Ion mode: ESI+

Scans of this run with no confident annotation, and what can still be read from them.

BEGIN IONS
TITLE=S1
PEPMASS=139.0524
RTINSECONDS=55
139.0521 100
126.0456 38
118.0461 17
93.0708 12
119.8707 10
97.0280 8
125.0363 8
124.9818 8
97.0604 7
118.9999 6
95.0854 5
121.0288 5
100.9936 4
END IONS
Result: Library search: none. No confident formula.

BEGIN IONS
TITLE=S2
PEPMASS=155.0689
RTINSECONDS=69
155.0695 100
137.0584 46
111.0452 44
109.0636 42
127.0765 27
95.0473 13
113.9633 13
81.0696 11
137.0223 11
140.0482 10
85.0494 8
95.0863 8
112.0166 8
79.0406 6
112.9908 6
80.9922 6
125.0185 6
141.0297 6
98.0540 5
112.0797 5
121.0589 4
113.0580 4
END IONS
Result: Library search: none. No confident formula. Neutral losses: H2O to 137.0584, CH2O2 to 109.0636, C2H4O2 to 95.0473. By mass alone: 81.0696 C6H9+.

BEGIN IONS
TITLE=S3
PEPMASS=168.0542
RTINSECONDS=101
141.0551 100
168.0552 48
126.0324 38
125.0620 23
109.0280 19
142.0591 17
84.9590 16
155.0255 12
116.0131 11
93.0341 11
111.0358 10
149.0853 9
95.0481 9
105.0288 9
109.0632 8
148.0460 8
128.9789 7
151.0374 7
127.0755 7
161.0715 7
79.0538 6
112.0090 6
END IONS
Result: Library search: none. No confident formula. By mass alone: 109.0280 C6H5O2+.

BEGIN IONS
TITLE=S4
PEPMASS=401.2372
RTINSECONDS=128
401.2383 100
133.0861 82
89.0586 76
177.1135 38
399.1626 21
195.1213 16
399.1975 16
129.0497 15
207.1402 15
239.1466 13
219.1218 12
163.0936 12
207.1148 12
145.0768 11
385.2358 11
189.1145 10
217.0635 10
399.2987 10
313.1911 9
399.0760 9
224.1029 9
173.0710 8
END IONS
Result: Ion formula C17H37O10+; adduct and structure open. This scan alone may not settle the call.

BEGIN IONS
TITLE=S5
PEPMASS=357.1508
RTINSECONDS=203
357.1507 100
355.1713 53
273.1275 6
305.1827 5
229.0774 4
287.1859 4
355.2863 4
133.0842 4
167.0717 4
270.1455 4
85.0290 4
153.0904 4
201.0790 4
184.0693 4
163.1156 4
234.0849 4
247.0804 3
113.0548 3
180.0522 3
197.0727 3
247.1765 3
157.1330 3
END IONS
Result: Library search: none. No confident formula. By mass alone: 157.1330 C8H17N2O+.

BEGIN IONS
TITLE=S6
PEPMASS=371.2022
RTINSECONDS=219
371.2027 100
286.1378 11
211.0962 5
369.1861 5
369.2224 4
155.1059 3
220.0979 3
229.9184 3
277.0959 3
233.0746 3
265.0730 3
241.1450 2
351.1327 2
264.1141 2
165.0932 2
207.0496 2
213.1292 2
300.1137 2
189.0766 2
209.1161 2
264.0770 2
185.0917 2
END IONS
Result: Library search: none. No confident formula.

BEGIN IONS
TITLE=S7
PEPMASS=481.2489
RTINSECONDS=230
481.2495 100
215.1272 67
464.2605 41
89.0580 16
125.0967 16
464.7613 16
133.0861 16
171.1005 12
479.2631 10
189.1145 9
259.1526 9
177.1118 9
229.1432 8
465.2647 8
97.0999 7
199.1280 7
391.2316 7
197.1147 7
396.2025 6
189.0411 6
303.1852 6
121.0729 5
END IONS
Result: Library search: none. No confident formula. By mass alone: 133.0861 C6H13O3+. Often a marker: 133.0861 (polyethylene glycol unit); isomers are possible.

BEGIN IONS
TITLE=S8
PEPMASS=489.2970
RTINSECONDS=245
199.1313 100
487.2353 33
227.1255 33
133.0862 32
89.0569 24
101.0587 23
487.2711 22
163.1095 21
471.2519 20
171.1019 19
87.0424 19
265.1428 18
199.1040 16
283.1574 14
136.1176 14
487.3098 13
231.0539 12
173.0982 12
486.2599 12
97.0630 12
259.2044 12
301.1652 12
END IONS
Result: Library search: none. No confident formula. By mass alone: 133.0862 C6H13O3+. Often a marker: 133.0862 (polyethylene glycol unit); isomers are possible.

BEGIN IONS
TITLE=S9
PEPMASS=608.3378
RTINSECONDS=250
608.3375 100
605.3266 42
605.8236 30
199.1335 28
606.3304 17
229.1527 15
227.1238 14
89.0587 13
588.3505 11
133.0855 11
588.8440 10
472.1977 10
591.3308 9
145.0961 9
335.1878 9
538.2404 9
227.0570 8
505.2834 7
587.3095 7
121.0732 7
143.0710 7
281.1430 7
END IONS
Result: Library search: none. No confident formula. By mass alone: 145.0961 C6H13N2O2+, 133.0855 C6H13O3+, 89.0587 C4H9O2+. Often a marker: 133.0855 (polyethylene glycol unit), 89.0587 (polyethylene glycol unit); isomers are possible.

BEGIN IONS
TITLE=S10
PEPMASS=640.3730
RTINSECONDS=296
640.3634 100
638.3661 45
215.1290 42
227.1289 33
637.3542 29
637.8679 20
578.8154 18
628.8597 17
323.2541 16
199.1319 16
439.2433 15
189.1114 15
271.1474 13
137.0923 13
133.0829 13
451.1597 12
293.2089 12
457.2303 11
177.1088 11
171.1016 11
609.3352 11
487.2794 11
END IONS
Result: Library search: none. No confident formula. By mass alone: 171.1016 C9H15O3+.

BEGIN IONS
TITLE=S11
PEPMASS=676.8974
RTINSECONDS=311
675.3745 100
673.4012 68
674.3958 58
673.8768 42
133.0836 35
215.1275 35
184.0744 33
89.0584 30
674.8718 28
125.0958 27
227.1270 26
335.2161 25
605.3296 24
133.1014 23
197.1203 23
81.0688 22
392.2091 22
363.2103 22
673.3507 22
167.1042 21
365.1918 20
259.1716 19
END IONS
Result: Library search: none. No confident formula. By mass alone: 133.1014 C10H13+, 125.0958 C8H13O+.

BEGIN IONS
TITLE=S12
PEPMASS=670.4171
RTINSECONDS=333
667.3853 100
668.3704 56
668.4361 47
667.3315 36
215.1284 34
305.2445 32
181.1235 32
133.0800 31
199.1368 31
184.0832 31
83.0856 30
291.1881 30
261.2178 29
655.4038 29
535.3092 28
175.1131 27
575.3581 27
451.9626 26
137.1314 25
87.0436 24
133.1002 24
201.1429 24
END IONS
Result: Tentative composition C36H64NO6S2+. Another ion of the same compound would help confirm this.

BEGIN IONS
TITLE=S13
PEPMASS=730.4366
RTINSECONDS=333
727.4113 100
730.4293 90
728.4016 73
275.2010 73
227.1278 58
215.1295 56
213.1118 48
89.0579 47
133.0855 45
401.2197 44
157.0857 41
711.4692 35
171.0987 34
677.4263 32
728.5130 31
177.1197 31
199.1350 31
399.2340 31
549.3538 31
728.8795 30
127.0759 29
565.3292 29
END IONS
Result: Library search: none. No confident formula. By mass alone: 157.0857 C8H13O3+, 133.0855 C6H13O3+. Often a marker: 133.0855 (polyethylene glycol unit); isomers are possible.

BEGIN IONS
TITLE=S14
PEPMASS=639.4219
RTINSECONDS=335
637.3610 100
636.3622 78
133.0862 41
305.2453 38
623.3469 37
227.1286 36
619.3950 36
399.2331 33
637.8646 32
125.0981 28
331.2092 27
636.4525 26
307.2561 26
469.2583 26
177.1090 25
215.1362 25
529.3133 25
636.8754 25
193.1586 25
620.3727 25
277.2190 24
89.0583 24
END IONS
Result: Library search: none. No confident formula. By mass alone: 133.0862 C6H13O3+. Often a marker: 133.0862 (polyethylene glycol unit); isomers are possible.

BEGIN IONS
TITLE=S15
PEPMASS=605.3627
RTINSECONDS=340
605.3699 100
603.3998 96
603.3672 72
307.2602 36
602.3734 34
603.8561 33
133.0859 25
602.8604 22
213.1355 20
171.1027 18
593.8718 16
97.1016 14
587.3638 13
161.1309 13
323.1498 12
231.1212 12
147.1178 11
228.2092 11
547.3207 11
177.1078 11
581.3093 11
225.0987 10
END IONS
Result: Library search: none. No confident formula. By mass alone: 133.0859 C6H13O3+, 97.1016 C7H13+. Often a marker: 133.0859 (polyethylene glycol unit); isomers are possible.

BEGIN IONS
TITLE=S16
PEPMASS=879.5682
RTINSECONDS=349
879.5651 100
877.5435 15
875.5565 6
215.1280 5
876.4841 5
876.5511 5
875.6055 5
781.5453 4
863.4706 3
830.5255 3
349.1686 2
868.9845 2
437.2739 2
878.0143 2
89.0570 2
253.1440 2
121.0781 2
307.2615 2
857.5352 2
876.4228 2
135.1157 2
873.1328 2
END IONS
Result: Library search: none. No confident formula. By mass alone: 135.1157 C10H15+.

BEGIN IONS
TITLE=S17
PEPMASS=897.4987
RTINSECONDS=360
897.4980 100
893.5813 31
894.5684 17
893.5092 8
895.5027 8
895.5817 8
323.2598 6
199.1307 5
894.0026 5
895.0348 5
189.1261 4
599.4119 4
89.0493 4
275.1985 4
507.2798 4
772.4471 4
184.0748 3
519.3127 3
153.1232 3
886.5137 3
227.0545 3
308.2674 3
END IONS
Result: Tentative composition C48H74NaO14+. This scan alone may not settle the call.

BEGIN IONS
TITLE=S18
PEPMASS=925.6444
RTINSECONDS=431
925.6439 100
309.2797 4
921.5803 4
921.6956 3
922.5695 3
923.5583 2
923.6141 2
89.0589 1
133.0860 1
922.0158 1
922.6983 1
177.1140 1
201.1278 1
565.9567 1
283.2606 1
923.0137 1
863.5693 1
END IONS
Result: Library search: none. No confident formula. By mass alone: 133.0860 C6H13O3+, 89.0589 C4H9O2+. Often a marker: 133.0860 (polyethylene glycol unit), 89.0589 (polyethylene glycol unit); isomers are possible.

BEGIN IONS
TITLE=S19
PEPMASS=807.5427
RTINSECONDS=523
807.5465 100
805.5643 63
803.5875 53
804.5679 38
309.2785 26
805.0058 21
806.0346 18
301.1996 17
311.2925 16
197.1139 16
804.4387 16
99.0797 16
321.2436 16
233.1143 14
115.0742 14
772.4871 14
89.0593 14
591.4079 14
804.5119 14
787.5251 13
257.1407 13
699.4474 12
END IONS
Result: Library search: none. No confident formula. By mass alone: 89.0593 C4H9O2+. Often a marker: 89.0593 (polyethylene glycol unit); isomers are possible.

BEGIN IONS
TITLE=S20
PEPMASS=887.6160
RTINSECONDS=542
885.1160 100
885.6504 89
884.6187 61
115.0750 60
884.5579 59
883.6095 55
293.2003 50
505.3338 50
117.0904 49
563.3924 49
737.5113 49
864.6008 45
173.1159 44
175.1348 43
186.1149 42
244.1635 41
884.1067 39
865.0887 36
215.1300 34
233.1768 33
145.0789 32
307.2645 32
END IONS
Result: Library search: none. No confident formula. By mass alone: 115.0750 C6H11O2+.

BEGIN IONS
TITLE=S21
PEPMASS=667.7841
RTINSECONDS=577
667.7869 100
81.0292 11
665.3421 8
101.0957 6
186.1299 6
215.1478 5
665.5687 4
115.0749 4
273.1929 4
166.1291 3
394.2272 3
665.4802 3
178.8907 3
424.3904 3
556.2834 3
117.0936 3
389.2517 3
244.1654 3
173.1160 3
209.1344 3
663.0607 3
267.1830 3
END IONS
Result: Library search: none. No confident formula. By mass alone: 115.0749 C6H11O2+, 101.0957 C6H13O+.
